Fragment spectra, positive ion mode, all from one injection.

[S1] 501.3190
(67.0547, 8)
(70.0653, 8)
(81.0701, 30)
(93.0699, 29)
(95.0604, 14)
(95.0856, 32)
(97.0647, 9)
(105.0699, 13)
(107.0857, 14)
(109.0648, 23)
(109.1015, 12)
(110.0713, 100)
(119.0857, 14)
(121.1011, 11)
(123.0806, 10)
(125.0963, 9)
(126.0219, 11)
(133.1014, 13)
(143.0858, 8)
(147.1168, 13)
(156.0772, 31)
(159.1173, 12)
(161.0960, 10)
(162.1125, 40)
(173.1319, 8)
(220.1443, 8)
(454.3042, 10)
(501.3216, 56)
Ion formula probably C28H46NaO6+. This ion alone may not settle the call. Observed at 4.3 min.
Peak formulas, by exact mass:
67.0547 = C5H7+
81.0701 = C6H9+
93.0699 = C7H9+
95.0856 = C7H11+
97.0647 = C6H9O+
105.0699 = C8H9+
107.0857 = C8H11+
109.0648 = C7H9O+
109.1015 = C8H13+
119.0857 = C9H11+
121.1011 = C9H13+
123.0806 = C8H11O+
125.0963 = C8H13O+
133.1014 = C10H13+
143.0858 = C11H11+
147.1168 = C11H15+
159.1173 = C12H15+
161.0960 = C11H13O+
173.1319 = C13H17+
501.3216 = C28H46NaO6+ (precursor)

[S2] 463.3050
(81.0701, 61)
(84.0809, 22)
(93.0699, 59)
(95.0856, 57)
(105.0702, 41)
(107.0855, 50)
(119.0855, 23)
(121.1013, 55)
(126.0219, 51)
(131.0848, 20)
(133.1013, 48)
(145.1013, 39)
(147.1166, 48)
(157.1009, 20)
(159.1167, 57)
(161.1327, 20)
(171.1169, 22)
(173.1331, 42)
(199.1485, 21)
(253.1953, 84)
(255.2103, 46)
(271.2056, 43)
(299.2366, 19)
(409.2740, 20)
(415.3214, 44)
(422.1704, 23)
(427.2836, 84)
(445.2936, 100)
Mass differences fit H2O to 445.2936, 2 H2O to 427.2836, 3 H2O to 409.2740. Fragments with one fitting formula: 173.1331 C13H17+, 171.1169 C13H15+, 161.1327 C12H17+, 159.1167 C12H15+, 157.1009 C12H13+, 147.1166 C11H15+, 145.1013 C11H13+, 133.1013 C10H13+, 131.0848 C10H11+, 121.1013 C9H13+, 119.0855 C9H11+, 107.0855 C8H11+, 105.0702 C8H9+, 95.0856 C7H11+, 93.0699 C7H9+, 84.0809 C5H10N+, 81.0701 C6H9+. Possible markers: 84.0809 (lysine or pipecolate immonium). Observed at 4.3 min.

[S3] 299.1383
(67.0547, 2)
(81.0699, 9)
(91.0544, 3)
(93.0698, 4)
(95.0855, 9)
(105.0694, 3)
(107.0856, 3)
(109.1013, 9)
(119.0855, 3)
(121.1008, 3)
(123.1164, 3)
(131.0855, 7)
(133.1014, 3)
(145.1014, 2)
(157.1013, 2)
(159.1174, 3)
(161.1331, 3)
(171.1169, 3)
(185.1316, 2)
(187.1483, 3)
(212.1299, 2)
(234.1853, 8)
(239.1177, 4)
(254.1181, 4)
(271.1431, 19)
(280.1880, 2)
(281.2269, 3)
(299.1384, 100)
Ion formula probably C17H19N2O3+. This ion alone may not settle the call. Observed at 4.3 min.
Peak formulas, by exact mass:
67.0547 = C5H7+
81.0699 = C6H9+
91.0544 = C7H7+
93.0698 = C7H9+
95.0855 = C7H11+
105.0694 = C8H9+
107.0856 = C8H11+
109.1013 = C8H13+
119.0855 = C9H11+
121.1008 = C9H13+
123.1164 = C9H15+
131.0855 = C10H11+
133.1014 = C10H13+
145.1014 = C11H13+
157.1013 = C12H13+
159.1174 = C12H15+
171.1169 = C13H15+
187.1483 = C14H19+
212.1299 = C14H16N2+•
239.1177 = C15H15N2O+ (C2H4O2 lost)
254.1181 = C16H16NO2+ (CH3NO lost)
271.1431 = C16H19N2O2+ (CO lost)
299.1384 = C17H19N2O3+ (precursor)

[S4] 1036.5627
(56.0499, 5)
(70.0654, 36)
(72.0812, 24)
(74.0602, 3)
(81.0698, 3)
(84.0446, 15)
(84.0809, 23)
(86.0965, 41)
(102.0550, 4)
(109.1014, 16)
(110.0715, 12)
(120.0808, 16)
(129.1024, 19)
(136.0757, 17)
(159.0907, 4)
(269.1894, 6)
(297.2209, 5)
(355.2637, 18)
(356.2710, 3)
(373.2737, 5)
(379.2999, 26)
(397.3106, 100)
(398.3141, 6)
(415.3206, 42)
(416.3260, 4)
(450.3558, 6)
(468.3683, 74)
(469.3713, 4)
Fragments with one fitting formula: 129.1024 C6H13N2O+, 120.0808 C8H10N+, 109.1014 C8H13+, 86.0965 C5H12N+, 84.0809 C5H10N+, 84.0446 C4H6NO+, 72.0812 C4H10N+, 70.0654 C4H8N+. Possible markers: 120.0808 (phenylalanine immonium), 86.0965 (leucine or isoleucine immonium), 84.0809 (lysine or pipecolate immonium). Observed at 4.3 min.

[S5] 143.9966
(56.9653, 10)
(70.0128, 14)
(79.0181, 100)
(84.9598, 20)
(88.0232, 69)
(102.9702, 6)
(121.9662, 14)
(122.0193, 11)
Reads as inorganic or metal-containing ion. A better scan would help confirm this. Observed at 4.3 min.

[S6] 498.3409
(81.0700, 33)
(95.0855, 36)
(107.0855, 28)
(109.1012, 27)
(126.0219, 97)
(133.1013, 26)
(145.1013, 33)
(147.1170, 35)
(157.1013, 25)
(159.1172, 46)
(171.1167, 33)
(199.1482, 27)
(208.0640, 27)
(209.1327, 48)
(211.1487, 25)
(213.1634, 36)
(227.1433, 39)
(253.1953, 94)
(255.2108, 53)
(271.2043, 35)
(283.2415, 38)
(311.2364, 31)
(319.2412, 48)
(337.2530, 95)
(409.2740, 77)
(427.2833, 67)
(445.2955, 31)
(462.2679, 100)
C27H48NO7+; most likely C27H44O7 as [M+NH4]+. No structure assigned. Observed at 4.4 min.
Peak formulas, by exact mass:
81.0700 = C6H9+
95.0855 = C7H11+
107.0855 = C8H11+
109.1012 = C8H13+
133.1013 = C10H13+
145.1013 = C11H13+
147.1170 = C11H15+
157.1013 = C12H13+
159.1172 = C12H15+
171.1167 = C13H15+
199.1482 = C15H19+
209.1327 = C16H17+
211.1487 = C16H19+
213.1634 = C16H21+
227.1433 = C16H19O+
253.1953 = C19H25+
255.2108 = C19H27+
319.2412 = C24H31+
337.2530 = C24H33O+
409.2740 = C27H37O3+ (H11NO4 lost)
427.2833 = C27H39O4+ (H9NO3 lost)
445.2955 = C27H41O5+ (2 H2O + NH3 lost)

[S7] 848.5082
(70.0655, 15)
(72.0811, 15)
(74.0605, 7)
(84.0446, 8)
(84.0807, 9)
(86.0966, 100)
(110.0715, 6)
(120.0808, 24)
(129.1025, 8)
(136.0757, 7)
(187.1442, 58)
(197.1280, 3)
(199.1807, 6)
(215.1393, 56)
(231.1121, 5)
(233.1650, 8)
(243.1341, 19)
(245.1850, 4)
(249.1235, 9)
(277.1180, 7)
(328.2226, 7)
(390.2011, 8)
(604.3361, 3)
Fragments with one fitting formula: 129.1025 C6H13N2O+, 120.0808 C8H10N+, 86.0966 C5H12N+, 84.0807 C5H10N+, 84.0446 C4H6NO+, 74.0605 C3H8NO+, 72.0811 C4H10N+, 70.0655 C4H8N+. Possible markers: 120.0808 (phenylalanine immonium), 86.0966 (leucine or isoleucine immonium). Observed at 4.4 min.

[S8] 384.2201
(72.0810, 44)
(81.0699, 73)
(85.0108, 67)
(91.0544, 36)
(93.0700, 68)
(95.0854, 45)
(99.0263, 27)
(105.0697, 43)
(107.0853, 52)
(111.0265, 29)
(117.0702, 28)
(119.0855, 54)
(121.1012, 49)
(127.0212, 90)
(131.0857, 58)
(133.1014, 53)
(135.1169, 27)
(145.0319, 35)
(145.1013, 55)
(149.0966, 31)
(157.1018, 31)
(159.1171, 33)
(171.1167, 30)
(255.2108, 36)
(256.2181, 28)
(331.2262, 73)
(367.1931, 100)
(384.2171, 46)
Ion formula probably C20H34NO4S+. Observed at 4.4 min.
Peak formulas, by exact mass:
81.0699 = C6H9+
85.0108 = C4H5S+
91.0544 = C7H7+
93.0700 = C7H9+
95.0854 = C7H11+
99.0263 = C5H7S+
105.0697 = C8H9+
107.0853 = C8H11+
111.0265 = C6H7S+
117.0702 = C9H9+
119.0855 = C9H11+
121.1012 = C9H13+
127.0212 = C6H7OS+
131.0857 = C10H11+
133.1014 = C10H13+
135.1169 = C10H15+
145.0319 = C6H9O2S+
145.1013 = C11H13+
149.0966 = C10H13O+
157.1018 = C12H13+
159.1171 = C12H15+
171.1167 = C13H15+
255.2108 = C19H27+
256.2181 = C19H28+•
367.1931 = C20H31O4S+ (NH3 lost)
384.2171 = C20H34NO4S+ (precursor)

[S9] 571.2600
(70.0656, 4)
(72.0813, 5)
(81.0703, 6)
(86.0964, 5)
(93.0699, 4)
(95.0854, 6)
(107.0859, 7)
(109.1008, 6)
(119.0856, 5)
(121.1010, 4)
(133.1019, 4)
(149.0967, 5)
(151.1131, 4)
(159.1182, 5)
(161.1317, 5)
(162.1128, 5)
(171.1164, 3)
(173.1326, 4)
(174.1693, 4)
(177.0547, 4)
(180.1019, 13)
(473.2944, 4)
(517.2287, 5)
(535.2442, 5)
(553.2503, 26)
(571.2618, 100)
Mass differences fit H2O to 553.2503, 3 H2O to 517.2287. Fragments with one fitting formula: 173.1326 C13H17+, 171.1164 C13H15+, 162.1128 C7H16NO3+, 149.0967 C10H13O+, 133.1019 C10H13+, 121.1010 C9H13+, 119.0856 C9H11+, 109.1008 C8H13+, 107.0859 C8H11+, 95.0854 C7H11+, 93.0699 C7H9+, 86.0964 C5H12N+, 81.0703 C6H9+, 72.0813 C4H10N+, 70.0656 C4H8N+. Possible markers: 86.0964 (leucine or isoleucine immonium), 70.0656 (proline immonium). Observed at 4.4 min.

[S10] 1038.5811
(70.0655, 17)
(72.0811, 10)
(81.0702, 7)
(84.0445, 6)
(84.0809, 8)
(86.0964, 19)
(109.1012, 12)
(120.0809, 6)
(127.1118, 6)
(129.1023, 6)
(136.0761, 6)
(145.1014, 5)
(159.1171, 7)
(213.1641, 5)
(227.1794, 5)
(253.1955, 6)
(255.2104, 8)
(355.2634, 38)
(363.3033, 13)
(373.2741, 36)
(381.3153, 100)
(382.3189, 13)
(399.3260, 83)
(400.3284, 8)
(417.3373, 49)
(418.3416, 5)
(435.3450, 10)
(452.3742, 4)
Ion formula probably C50H88NO21+. Likely class: Steroids and steroid derivatives. Observed at 4.4 min.
Peak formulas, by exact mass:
81.0702 = C6H9+
109.1012 = C8H13+
127.1118 = C8H15O+
145.1014 = C11H13+
159.1171 = C12H15+
213.1641 = C16H21+
227.1794 = C17H23+
253.1955 = C19H25+
255.2104 = C19H27+
355.2634 = C24H35O2+
363.3033 = C27H39+
373.2741 = C24H37O3+
381.3153 = C27H41O+
399.3260 = C27H43O2+
417.3373 = C27H45O3+
435.3450 = C27H47O4+
452.3742 = C27H50NO4+

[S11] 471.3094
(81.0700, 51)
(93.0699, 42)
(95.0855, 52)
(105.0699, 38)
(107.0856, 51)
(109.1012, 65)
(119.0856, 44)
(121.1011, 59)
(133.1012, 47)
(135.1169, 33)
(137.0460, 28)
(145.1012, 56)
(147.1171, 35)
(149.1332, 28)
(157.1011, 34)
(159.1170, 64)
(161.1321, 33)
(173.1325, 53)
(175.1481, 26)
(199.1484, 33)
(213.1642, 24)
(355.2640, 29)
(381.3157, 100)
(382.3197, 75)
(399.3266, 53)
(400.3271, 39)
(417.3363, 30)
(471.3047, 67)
Fragments with one fitting formula: 173.1325 C13H17+, 161.1321 C12H17+, 159.1170 C12H15+, 157.1011 C12H13+, 149.1332 C11H17+, 147.1171 C11H15+, 145.1012 C11H13+, 135.1169 C10H15+, 133.1012 C10H13+, 121.1011 C9H13+, 119.0856 C9H11+, 109.1012 C8H13+, 107.0856 C8H11+, 105.0699 C8H9+, 95.0855 C7H11+, 93.0699 C7H9+, 81.0700 C6H9+. Observed at 4.4 min.

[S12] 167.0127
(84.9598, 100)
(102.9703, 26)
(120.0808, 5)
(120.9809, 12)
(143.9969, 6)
Reads as inorganic or metal-containing ion. Observed at 4.4 min.

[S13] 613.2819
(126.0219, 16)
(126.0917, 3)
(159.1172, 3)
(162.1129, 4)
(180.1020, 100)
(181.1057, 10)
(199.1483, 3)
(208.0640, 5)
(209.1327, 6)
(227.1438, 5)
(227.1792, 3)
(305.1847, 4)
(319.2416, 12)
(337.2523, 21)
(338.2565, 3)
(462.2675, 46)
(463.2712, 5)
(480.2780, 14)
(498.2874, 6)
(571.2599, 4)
[M+NH4]+ of C26H45NO10S2; a weak lead is 3-Sulfocholyltaurine, CC(CCC(=O)NCCS(=O)(=O)O)C1CCC2C3C(O)CC4CC(OS(=O)(=O)O)CCC4(C)C3CC(O)C12C or something close to it. Likely class: Steroids and steroid derivatives. Observed at 4.4 min.
Structure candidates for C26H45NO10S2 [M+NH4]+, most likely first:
3-Sulfocholyltaurine, CC(CCC(=O)NCCS(=O)(=O)O)C1CCC2C3C(O)CC4CC(OS(=O)(=O)O)CCC4(C)C3CC(O)C12C: 13%
CC(CCC(=O)NCCS(=O)(=O)O)C1CCC2C3C(OS(=O)(=O)O)CC4CC(O)CCC4(C)C3CC(O)C12C: 6%
CC(CCC(=O)NCCS(=O)(=O)O)C1CCC2C3C(OS(=O)(=O)O)C(O)C4CC(O)CCC4(C)C3CCC12C: 4%
none of these: 77%
Peak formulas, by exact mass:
126.0219 = C2H8NO3S+
180.1020 = C10H14NO2+
208.0640 = C7H14NO4S+
227.1438 = C16H19O+

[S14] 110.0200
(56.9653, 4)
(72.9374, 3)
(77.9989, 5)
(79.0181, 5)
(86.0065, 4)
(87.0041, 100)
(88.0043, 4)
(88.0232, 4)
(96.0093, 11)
Reads as magnesium adduct ion (MgC2H4N3O+). A better scan would help confirm this. Observed at 4.4 min.

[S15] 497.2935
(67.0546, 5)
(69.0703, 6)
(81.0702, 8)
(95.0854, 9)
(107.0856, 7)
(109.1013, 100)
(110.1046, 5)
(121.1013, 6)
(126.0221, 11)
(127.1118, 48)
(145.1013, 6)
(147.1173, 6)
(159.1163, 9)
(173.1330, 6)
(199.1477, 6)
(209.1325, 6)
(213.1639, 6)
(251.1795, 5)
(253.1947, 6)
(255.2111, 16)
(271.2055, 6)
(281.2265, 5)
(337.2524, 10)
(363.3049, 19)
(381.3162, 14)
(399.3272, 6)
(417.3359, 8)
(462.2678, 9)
Ion formula probably C27H45O6S+. Likely class: Steroids and steroid derivatives. Observed at 4.4 min.
Peak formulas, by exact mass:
67.0546 = C5H7+
69.0703 = C5H9+
81.0702 = C6H9+
95.0854 = C7H11+
107.0856 = C8H11+
109.1013 = C8H13+
121.1013 = C9H13+
127.1118 = C8H15O+
145.1013 = C11H13+
147.1173 = C11H15+
159.1163 = C12H15+
173.1330 = C13H17+
199.1477 = C15H19+
209.1325 = C16H17+
213.1639 = C16H21+
251.1795 = C19H23+
253.1947 = C19H25+
255.2111 = C19H27+
271.2055 = C19H27O+
281.2265 = C21H29+
337.2524 = C24H33O+
399.3272 = C27H43O2+ (H2O4S lost)
417.3359 = C27H45O3+ (SO3 lost)

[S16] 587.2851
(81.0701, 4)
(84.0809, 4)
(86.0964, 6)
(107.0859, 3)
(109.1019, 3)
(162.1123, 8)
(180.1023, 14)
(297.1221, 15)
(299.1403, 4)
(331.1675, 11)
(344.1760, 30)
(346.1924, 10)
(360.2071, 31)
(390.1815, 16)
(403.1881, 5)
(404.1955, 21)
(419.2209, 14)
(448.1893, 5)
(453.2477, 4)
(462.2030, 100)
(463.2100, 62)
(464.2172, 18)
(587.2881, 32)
C33H39N4O6+; most likely C33H38N4O6 as [M+H]+. No structure assigned. Likely class: Tetrapyrroles and derivatives. Observed at 4.4 min.
Structure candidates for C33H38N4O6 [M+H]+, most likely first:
C=CC1=C(C)C(=O)NC1=CC1=NC(=Cc2[nH]c(CC3NC(=O)C(CC)=C3C)c(C)c2CCC(=O)O)C(CCC(=O)O)=C1C (in silico): 12%
none of these: 88%
Peak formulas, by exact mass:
81.0701 = C6H9+
86.0964 = C5H12N+
162.1123 = C7H16NO3+
180.1023 = C10H14NO2+
297.1221 = C17H17N2O3+
331.1675 = C21H21N3O+•
344.1760 = C22H22N3O+
346.1924 = C22H24N3O+
360.2071 = C23H26N3O+
390.1815 = C23H24N3O3+
403.1881 = C21H27N2O6+
404.1955 = C24H26N3O3+
419.2209 = C27H31O4+
453.2477 = C25H33N4O4+
462.2030 = C26H28N3O5+
464.2172 = C26H30N3O5+
587.2881 = C33H39N4O6+ (precursor)

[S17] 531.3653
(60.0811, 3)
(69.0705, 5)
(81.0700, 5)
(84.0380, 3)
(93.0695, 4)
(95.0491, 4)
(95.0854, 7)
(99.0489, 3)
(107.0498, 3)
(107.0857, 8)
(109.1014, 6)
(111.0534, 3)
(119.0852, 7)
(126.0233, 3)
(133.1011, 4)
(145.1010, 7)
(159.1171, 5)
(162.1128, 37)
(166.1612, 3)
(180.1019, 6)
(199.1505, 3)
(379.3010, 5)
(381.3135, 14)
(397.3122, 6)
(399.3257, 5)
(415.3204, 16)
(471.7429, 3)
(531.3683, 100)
Fragments with one fitting formula: 162.1128 C7H16NO3+, 159.1171 C12H15+, 145.1010 C11H13+, 133.1011 C10H13+, 119.0852 C9H11+, 109.1014 C8H13+, 107.0857 C8H11+, 107.0498 C7H7O+, 95.0854 C7H11+, 93.0695 C7H9+, 81.0700 C6H9+, 69.0705 C5H9+, 60.0811 C3H10N+. Observed at 4.5 min.

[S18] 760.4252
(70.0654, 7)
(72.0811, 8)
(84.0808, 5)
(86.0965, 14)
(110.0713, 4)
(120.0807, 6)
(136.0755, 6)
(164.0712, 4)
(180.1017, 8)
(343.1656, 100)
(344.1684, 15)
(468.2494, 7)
Fragments with one fitting formula: 120.0807 C8H10N+, 86.0965 C5H12N+, 84.0808 C5H10N+, 72.0811 C4H10N+, 70.0654 C4H8N+. Observed at 4.5 min.

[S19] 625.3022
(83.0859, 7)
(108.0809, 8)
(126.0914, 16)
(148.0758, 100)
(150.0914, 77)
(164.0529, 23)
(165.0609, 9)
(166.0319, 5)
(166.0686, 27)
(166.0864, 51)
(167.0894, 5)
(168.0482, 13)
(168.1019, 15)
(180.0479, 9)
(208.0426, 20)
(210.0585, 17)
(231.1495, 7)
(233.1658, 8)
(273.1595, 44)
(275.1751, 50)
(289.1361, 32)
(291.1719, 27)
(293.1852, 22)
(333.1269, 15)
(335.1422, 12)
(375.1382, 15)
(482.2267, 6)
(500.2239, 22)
C33H45N4O6S+; most likely C33H44N4O6S as [M+H]+. No structure assigned. Likely class: Tetrapyrroles and derivatives. Observed at 4.6 min.
Peak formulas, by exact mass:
83.0859 = C6H11+
108.0809 = C7H10N+
126.0914 = C7H12NO+
148.0758 = C9H10NO+
150.0914 = C9H12NO+
164.0529 = C9H10NS+
166.0319 = C8H8NOS+
166.0686 = C9H12NS+
166.0864 = C9H12NO2+
168.0482 = C8H10NOS+
168.1019 = C9H14NO2+
180.0479 = C9H10NOS+
208.0426 = C10H10NO2S+
210.0585 = C10H12NO2S+
231.1495 = C14H19N2O+
233.1658 = C14H21N2O+
273.1595 = C16H21N2O2+
275.1751 = C16H23N2O2+
289.1361 = C16H21N2OS+
291.1719 = C16H23N2O3+
293.1852 = C16H25N2O3+
375.1382 = C19H23N2O4S+
